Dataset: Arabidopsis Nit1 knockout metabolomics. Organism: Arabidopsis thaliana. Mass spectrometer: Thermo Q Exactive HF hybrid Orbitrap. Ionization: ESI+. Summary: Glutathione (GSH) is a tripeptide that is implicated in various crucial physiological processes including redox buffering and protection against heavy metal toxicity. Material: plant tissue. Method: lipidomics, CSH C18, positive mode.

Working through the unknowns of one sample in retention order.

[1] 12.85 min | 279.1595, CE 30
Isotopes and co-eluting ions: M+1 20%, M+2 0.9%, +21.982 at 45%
149.023(100.0) (C8H5O3+)
80.948(9.6)
205.086(2.2)
Call: Ion C16H23O4+, likely [M+H]+ of C16H22O4; structure open. Class: Benzene and substituted derivatives.
Candidates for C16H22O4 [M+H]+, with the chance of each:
- Dibutyl phthalate, CCCCOC(=O)c1ccccc1C(=O)OCCCC 30%
- Diisobutyl phthalate, CC(C)COC(=O)c1ccccc1C(=O)OCC(C)C 6%
- none of these 64%

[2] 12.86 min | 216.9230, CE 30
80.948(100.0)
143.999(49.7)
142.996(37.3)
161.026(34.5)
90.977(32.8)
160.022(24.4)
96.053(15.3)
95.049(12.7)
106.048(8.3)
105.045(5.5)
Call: Probably not a sample metabolite as such: salt cluster ion, C2O2ClF3Na3+. The spectrum may be mixed.

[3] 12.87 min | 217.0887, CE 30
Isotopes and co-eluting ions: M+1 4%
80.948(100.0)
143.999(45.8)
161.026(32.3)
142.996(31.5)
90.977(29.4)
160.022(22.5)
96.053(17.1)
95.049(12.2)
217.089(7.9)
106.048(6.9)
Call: Mass differences fit C4H8 to 161.026. Small ions: 95.049 C6H7O+. Formula: undetermined. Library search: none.

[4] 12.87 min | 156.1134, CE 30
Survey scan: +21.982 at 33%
111.092(100.0) (C6H11N2+)
156.114(14.9) (C7H14N3O+ (precursor))
84.081(13.2) (C5H10N+)
112.076(5.5) (C6H10NO+)
Call: Ion C7H14N3O+, likely [M+H]+ of C7H13N3O; structure open. Class: Carboxylic acids and derivatives.

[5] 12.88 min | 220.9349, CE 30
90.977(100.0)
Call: Reads as inorganic or metal-containing ion. This scan alone may not settle the call.

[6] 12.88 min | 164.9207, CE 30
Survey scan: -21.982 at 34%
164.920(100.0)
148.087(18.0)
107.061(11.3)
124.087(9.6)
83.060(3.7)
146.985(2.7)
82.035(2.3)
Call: Formula: undetermined. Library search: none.

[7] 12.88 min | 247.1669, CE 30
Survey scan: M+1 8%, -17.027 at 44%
124.087(100.0) (C6H10N3+)
247.166(3.9) (C12H19N6+ (precursor))
148.087(3.6)
206.142(3.3)
Call: Best ion formula, uncertain: C12H19N6+.

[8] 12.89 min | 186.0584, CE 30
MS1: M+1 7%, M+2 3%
186.058(100.0) (C8H12NO2S+ (precursor))
106.065(6.2) (C7H8N+)
168.048(2.0) (C8H10NOS+)
93.058(1.3) (C6H7N+•)
84.960(0.5)
Call: Best ion formula, uncertain: C8H12NO2S+. The call may need more than this one scan.

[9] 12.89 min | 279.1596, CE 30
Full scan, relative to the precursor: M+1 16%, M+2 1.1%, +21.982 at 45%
149.024(100.0) (C8H5O3+)
80.948(12.4)
Call: [M+H]+ of C16H22O4; a weak lead is Dibutyl phthalate, CCCCOC(=O)c1ccccc1C(=O)OCCCC or something close to it.
Candidates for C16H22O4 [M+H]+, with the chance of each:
- Dibutyl phthalate, CCCCOC(=O)c1ccccc1C(=O)OCCCC 58%
- Diisobutyl phthalate, CC(C)COC(=O)c1ccccc1C(=O)OCC(C)C 7%
- none of these 35%

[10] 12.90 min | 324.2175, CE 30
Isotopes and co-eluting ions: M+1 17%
149.023(100.0) (C8H5O3+)
216.769(15.9)
216.749(14.8)
75.021(10.2)
147.983(10.1)
Call: Best ion formula, uncertain: C18H30NO4+. This scan alone may not settle the call.

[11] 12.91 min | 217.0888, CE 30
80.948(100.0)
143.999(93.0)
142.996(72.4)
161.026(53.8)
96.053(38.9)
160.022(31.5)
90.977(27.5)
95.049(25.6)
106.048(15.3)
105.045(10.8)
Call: Mass differences fit C4H8 to 161.026. Small ions: 95.049 C6H7O+. Formula: undetermined. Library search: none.

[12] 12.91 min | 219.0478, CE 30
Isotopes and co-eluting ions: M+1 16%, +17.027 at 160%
219.048(100.0) (C12H11O2S+ (precursor))
141.001(97.9) (C6H5O2S+)
95.049(54.5) (C6H7O+)
82.945(32.8)
105.045(22.4)
77.039(10.4) (C6H5+ phenyl)
90.976(7.9)
190.954(3.3)
154.931(2.8)
172.943(2.8)
Call: Likely Diphenylsulfone, O=S(=O)(c1ccccc1)c1ccccc1 (C12H10O2S, [M+H]+). This scan alone may not settle the call.
Candidates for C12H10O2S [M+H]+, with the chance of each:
- Diphenylsulfone, O=S(=O)(c1ccccc1)c1ccccc1 85%
- none of these 15%

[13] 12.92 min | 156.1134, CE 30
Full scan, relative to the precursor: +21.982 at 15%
111.092(100.0) (C6H11N2+)
156.114(15.5) (C7H14N3O+ (precursor))
84.081(13.2) (C5H10N+)
112.076(4.9) (C6H10NO+)
Call: Ion C7H14N3O+, likely [M+H]+ of C7H13N3O; structure open.

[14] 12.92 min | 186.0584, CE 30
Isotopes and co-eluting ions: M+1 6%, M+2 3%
186.058(100.0) (C8H12NO2S+ (precursor))
106.065(6.0) (C7H8N+)
168.048(2.0) (C8H10NOS+)
93.057(1.2) (C6H7N+•)
84.960(0.7)
Call: Best ion formula, uncertain: C8H12NO2S+. The call may need more than this one scan.

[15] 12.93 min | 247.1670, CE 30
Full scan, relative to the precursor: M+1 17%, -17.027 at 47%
124.087(100.0) (C6H10N3+)
247.167(5.6) (C12H19N6+ (precursor))
Call: Best ion formula, uncertain: C12H19N6+.
